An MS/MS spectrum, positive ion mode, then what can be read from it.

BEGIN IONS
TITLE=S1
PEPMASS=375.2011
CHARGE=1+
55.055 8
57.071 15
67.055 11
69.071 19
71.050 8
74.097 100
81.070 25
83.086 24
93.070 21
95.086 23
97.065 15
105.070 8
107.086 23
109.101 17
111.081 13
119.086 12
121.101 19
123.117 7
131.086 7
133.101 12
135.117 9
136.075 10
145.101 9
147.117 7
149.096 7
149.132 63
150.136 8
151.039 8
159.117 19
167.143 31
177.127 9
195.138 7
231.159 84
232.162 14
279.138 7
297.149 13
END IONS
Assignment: Tentative composition C18H31O8+. RT 416 s.
Assigned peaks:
- m/z 55.055 C4H7+
- m/z 57.071 C4H9+
- m/z 67.055 C5H7+
- m/z 69.071 C5H9+
- m/z 71.050 C4H7O+
- m/z 81.070 C6H9+
- m/z 83.086 C6H11+
- m/z 93.070 C7H9+
- m/z 95.086 C7H11+
- m/z 97.065 C6H9O+
- m/z 105.070 C8H9+
- m/z 107.086 C8H11+
- m/z 109.101 C8H13+
- m/z 111.081 C7H11O+
- m/z 119.086 C9H11+
- m/z 123.117 C9H15+
- m/z 149.132 C11H17+
- m/z 151.039 C8H7O3+
- m/z 167.143 C11H19O+
- m/z 177.127 C12H17O+
- m/z 195.138 C12H19O2+
- m/z 231.159 C12H23O4+

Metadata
Source given for the study: environmental samples
Instrument: Q Exactive HF
Preparation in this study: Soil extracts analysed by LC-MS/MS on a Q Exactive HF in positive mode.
Study design: Non-targeted LC-MS/MS profiling of the soil metabolome from a forest, sampled. The runs are soil samples with blanks and pooled QC; no treatment groups are defined.
Method: positive mode LC-MS/MS, Q Exactive HF
Material: forest soil
Setting: forest
Title: Tuebingen Forest Soil Meta-Metabolome
Tags: Soil, Meta-Metabolome
